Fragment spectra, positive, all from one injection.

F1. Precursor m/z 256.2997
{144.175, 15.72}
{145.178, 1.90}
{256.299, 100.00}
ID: Composition C17H38N+; not identified further. Confidence 1.00. tR 5.1 min.
Fragment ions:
- 256.299: C17H38N+ (precursor)
- 144.175: C9H22N+

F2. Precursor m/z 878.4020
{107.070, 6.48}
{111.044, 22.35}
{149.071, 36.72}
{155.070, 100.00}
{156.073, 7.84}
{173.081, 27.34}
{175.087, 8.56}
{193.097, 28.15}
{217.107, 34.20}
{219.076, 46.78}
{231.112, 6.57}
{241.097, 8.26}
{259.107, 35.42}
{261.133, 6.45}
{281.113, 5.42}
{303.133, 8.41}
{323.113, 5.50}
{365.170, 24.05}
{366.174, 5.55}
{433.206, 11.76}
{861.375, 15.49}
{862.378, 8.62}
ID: Best ion formula, uncertain: C41H60N5O16+. Confidence 0.58. tR 5.1 min.
Fragment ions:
- 862.378: C40H56N5O16+ (loss of CH4)
- 861.375: C41H57N4O16+ (loss of NH3)
- 219.076: C11H11N2O3+
- 193.097: C10H13N2O2+
- 149.071: C8H9N2O+
- 111.044: C6H7O2+
- 107.070: C4H11O3+

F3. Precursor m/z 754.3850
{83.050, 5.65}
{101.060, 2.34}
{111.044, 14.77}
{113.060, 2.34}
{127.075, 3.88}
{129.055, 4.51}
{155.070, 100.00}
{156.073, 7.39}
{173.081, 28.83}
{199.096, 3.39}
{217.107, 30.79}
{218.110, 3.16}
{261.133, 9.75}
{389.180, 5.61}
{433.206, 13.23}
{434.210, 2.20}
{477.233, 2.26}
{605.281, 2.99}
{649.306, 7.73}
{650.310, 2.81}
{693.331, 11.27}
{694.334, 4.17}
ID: Likely formula C34H56O17 ([M+NH4]+, ion C34H60NO17+). Confidence 0.85. tR 5.1 min.
Fragment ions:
- 693.331: C32H53O16+ (loss of C2H7NO)
- 649.306: C30H49O15+
- 433.206: C20H33O10+
- 261.133: C12H21O6+
- 217.107: C10H17O5+
- 129.055: C6H9O3+
- 111.044: C6H7O2+
- 83.050: C5H7O+

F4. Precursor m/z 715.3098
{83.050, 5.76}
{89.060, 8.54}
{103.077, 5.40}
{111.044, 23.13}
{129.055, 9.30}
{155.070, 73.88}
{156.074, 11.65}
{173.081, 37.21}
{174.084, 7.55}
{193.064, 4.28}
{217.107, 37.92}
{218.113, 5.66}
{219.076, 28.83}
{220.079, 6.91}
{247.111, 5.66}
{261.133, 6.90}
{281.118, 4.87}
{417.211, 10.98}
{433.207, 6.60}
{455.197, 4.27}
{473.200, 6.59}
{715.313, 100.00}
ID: Best ion formula, uncertain: C32H52NaO16+. Another ion of the same compound would help confirm this. Confidence 0.68. tR 5.2 min.
Fragment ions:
- 715.313: C32H52NaO16+ (precursor)
- 455.197: C22H31O10+
- 129.055: C6H9O3+
- 111.044: C6H7O2+
- 103.077: C5H11O2+
- 89.060: C4H9O2+
- 83.050: C5H7O+

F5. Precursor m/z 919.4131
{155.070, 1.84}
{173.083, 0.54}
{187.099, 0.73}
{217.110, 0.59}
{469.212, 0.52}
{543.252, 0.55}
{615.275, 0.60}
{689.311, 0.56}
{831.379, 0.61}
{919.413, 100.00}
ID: Likely formula C41H68O21 ([M+Na]+, ion C41H68NaO21+). Another ion of the same compound would help confirm this. Confidence 0.84. tR 5.2 min.
Fragment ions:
- 919.413: C41H68NaO21+ (precursor)
- 615.275: C22H47O19+
- 543.252: C26H39O12+
- 217.110: C10H17O5+
- 187.099: C9H15O4+

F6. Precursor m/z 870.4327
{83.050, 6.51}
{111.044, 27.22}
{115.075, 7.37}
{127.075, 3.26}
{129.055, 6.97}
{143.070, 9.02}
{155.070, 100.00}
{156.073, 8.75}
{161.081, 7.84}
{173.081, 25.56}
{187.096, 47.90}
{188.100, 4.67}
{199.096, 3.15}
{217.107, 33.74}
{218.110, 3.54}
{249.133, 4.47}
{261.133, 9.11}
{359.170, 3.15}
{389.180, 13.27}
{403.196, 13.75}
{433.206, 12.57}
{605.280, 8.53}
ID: Likely formula C39H64O20 ([M+NH4]+, ion C39H68NO20+). Confidence 0.77. tR 5.2 min.
Candidates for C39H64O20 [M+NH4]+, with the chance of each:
- COC(=O)CCCCC(=O)OCCOCCOC(=O)CCCCC(=O)OCCOCCOC(=O)CCCCC(=O)OCCOCCOC(=O)CCCCC(=O)OCCO (in silico) (13%)
- none of these (87%)
Fragment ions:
- 605.280: C28H45O14+
- 261.133: C12H21O6+
- 249.133: C11H21O6+
- 217.107: C10H17O5+
- 187.096: C9H15O4+
- 161.081: C7H13O4+
- 143.070: C7H11O3+
- 129.055: C6H9O3+
- 115.075: C6H11O2+
- 111.044: C6H7O2+
- 83.050: C5H7O+

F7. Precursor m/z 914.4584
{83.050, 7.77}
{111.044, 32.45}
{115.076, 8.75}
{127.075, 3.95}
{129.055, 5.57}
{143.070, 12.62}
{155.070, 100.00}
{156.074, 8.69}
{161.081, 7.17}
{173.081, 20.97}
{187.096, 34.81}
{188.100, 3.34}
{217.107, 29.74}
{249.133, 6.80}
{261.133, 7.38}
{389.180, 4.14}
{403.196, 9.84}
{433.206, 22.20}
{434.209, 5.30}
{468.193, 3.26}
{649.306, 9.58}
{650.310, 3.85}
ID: Likely formula C41H68O21 ([M+NH4]+, ion C41H72NO21+). Confidence 0.90. tR 5.2 min.
Fragment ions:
- 649.306: C30H49O15+
- 261.133: C12H21O6+
- 249.133: C11H21O6+
- 217.107: C10H17O5+
- 187.096: C9H15O4+
- 161.081: C7H13O4+
- 143.070: C7H11O3+
- 129.055: C6H9O3+
- 115.076: C6H11O2+
- 111.044: C6H7O2+
- 83.050: C5H7O+

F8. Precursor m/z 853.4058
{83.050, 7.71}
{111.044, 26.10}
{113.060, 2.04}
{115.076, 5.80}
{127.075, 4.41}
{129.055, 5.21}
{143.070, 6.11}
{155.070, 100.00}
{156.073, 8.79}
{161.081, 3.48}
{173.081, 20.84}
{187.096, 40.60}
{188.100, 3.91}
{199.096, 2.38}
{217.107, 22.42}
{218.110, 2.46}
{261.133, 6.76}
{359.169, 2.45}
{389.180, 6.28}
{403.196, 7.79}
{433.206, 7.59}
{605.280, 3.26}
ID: Best ion formula, uncertain: C39H65O20+. Confidence 0.54. tR 5.2 min.
Candidates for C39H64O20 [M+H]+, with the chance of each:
- COC(=O)CCCCC(=O)OCCOCCOC(=O)CCCCC(=O)OCCOCCOC(=O)CCCCC(=O)OCCOCCOC(=O)CCCCC(=O)OCCO (in silico) (11%)
- none of these (89%)
Fragment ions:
- 261.133: C12H21O6+
- 217.107: C10H17O5+
- 187.096: C9H15O4+
- 143.070: C7H11O3+
- 129.055: C6H9O3+
- 127.075: C7H11O2+
- 115.076: C6H11O2+
- 111.044: C6H7O2+
- 83.050: C5H7O+

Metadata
Sample origin: Homo sapiens
Mass spectrometer: Q Exactive
Study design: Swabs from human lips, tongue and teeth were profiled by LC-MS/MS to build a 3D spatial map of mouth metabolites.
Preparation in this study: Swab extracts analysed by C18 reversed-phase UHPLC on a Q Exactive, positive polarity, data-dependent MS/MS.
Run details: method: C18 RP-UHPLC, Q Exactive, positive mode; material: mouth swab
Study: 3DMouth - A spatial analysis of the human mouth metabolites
